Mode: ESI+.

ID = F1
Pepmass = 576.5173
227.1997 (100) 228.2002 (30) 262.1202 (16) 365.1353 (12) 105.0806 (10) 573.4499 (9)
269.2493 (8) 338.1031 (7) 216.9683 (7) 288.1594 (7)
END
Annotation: Likely formula C33H66O6 ([M+NH4]+, ion C33H70NO6+). A better scan would help confirm this. RT 725 s.
Ranked candidates for C33H66O6 [M+NH4]+: 41% 2-[2-[2-(2-tridecoxyethoxy)ethoxy]ethoxy]ethyl dodecanoate, CCCCCCCCCCCCCOCCOCCOCCOCCOC(=O)CCCCCCCCCCC; 59% other
Peak assignments: 227.1997 C14H27O2+

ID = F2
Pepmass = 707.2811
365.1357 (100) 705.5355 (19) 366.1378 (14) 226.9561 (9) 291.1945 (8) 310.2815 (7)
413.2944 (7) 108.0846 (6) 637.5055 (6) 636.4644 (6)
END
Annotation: Tentative composition C40H44NaO10+. RT 738 s.
Peak assignments: 291.1945 C18H27O3+

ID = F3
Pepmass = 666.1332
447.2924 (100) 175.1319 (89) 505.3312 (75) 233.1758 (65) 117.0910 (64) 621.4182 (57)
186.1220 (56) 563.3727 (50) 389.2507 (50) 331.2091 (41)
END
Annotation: Low-mass fragments fit 117.0910 C6H13O2+. RT 740 s.

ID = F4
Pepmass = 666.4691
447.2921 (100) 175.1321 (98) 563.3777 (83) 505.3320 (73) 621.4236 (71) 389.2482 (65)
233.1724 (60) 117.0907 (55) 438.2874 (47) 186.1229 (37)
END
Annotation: Low-mass fragments fit 117.0907 C6H13O2+. RT 741 s.

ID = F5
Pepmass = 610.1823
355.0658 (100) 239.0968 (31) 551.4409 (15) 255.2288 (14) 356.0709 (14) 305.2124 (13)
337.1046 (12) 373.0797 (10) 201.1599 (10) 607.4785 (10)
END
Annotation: Likely siloxane background ion. A better scan would help confirm this. RT 742 s.

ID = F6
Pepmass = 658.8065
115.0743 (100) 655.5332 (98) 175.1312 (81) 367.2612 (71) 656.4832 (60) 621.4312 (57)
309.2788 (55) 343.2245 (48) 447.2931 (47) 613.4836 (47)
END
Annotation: No annotation. RT 742 s.

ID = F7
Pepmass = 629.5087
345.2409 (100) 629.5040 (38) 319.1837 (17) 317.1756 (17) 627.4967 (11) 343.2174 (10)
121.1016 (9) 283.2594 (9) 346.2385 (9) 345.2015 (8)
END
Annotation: Low-mass fragments fit 121.1016 C9H13+. RT 743 s.

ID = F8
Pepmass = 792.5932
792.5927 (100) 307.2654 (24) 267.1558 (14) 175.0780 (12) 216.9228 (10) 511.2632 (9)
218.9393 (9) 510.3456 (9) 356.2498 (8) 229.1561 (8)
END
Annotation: Tentative composition C44H83NNaO9+. This ion alone may not settle the call. RT 746 s.

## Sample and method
Species: Homo sapiens
Mass spectrometer: maXis
Study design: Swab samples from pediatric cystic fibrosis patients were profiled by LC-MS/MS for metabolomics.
Method: maXis LC-MS/MS
Clinical group: pediatric cystic fibrosis
Data set: Pediatric CF samples
Tags: Cystic fibrosis, pediatric
